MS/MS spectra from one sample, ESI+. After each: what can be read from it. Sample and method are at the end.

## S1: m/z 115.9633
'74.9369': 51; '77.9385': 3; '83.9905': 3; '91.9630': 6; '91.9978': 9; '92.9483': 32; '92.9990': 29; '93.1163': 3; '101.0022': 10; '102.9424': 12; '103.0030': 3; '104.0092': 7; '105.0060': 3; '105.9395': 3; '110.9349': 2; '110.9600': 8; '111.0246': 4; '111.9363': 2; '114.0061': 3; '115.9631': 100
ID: Reads as inorganic or metal-containing ion. (p = 0.80). Observed at 13.2 min.

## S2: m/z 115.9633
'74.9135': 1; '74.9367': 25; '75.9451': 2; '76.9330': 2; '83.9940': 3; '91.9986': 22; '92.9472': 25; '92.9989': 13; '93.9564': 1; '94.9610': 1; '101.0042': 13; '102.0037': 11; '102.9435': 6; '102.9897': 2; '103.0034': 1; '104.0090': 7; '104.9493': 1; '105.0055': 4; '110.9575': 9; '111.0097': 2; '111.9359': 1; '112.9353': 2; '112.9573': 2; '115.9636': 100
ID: Reads as inorganic or metal-containing ion. This scan alone may not settle the call. (p = 0.78). Observed at 13.2 min.

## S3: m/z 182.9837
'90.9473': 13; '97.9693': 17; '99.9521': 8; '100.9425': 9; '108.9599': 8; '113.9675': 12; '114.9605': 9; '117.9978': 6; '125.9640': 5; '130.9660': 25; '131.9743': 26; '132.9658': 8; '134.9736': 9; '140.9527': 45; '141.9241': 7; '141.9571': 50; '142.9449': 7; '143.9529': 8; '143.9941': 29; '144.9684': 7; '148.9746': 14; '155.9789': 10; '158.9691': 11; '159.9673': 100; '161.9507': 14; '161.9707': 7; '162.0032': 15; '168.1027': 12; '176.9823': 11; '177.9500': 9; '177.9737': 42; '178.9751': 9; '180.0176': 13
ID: Reads as inorganic or metal-containing ion. This scan alone may not settle the call. (p = 0.69). Observed at 13.5 min.

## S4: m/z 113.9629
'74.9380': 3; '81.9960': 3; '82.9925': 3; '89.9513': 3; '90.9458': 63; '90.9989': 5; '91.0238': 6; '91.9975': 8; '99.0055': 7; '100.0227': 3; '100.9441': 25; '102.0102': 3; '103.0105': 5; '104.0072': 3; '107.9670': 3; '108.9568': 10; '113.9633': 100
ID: Reads as inorganic or metal-containing ion. (p = 0.80). Observed at 13.4 min.

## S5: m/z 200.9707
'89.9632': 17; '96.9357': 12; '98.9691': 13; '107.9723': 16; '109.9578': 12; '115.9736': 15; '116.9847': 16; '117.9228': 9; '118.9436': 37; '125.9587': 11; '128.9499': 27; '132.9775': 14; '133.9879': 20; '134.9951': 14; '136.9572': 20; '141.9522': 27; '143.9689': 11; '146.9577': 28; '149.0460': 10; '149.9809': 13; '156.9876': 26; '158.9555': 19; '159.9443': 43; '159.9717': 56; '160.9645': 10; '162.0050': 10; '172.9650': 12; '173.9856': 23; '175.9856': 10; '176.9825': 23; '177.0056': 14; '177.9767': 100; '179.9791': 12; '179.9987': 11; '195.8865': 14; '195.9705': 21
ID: Reads as inorganic or metal-containing ion. This scan alone may not settle the call. (p = 0.78). Observed at 13.4 min.

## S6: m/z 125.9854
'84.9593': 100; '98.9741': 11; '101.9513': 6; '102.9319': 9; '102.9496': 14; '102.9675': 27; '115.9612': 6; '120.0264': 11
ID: Likely calcium adduct ion: CaC3H4NO2+. (p = 0.89). Observed at 13.5 min.

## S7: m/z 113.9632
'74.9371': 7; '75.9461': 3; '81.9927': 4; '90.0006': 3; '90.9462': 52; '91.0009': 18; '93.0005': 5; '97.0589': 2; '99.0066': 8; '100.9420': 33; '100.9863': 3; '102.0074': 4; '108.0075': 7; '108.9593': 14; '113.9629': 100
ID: Reads as inorganic or metal-containing ion. (p = 0.80). Observed at 13.4 min.

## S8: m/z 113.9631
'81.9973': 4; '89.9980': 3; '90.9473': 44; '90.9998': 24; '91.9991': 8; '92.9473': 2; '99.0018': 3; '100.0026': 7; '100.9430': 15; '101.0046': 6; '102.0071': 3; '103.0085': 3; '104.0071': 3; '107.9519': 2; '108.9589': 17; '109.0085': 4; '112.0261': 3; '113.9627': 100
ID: Reads as inorganic or metal-containing ion. This scan alone may not settle the call. (p = 0.78). Observed at 13.4 min.

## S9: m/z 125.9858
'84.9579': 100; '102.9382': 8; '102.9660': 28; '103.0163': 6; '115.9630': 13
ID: Likely calcium adduct ion: CaC3H4NO2+. (p = 0.74). Observed at 13.5 min.

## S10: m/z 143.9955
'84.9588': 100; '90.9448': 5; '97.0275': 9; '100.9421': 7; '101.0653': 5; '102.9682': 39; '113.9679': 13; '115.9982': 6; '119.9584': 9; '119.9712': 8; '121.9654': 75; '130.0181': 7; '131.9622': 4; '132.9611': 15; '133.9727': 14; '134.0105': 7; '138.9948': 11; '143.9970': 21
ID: Reads as inorganic or metal-containing ion. (p = 0.80). Observed at 13.5 min.

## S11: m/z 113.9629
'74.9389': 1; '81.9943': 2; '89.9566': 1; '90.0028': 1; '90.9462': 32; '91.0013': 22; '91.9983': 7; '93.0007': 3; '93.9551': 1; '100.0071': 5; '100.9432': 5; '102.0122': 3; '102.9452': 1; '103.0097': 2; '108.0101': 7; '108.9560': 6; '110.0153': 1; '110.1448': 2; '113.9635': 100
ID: Reads as inorganic or metal-containing ion. This scan alone may not settle the call. (p = 0.78). Observed at 13.4 min.

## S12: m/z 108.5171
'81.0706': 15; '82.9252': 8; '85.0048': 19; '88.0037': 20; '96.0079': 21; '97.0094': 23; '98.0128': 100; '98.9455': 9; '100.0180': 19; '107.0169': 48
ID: Not annotated. Observed at 13.3 min.

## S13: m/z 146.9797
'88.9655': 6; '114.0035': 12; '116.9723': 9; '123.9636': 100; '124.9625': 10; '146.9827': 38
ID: Reads as inorganic or metal-containing ion. This scan alone may not settle the call. (p = 0.78). Observed at 13.5 min.

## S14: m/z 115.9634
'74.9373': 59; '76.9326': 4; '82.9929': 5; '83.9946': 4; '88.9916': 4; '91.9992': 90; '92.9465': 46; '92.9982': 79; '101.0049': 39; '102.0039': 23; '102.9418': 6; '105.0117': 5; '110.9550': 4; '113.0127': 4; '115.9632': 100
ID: Reads as inorganic or metal-containing ion. This scan alone may not settle the call. (p = 0.78). Observed at 13.3 min.

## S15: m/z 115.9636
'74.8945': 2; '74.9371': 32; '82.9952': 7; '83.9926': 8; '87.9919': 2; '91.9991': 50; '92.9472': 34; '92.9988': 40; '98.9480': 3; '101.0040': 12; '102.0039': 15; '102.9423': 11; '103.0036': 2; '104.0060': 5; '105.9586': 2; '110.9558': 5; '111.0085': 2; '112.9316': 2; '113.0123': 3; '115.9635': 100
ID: Reads as inorganic or metal-containing ion. This scan alone may not settle the call. (p = 0.77). Observed at 13.3 min.

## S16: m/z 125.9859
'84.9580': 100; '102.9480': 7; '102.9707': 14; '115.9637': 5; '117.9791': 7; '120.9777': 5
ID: Likely calcium adduct ion: CaC3H4NO2+. (p = 0.65). Observed at 13.5 min.

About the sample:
Instrument: maXis 4G
Run type: blank
Study: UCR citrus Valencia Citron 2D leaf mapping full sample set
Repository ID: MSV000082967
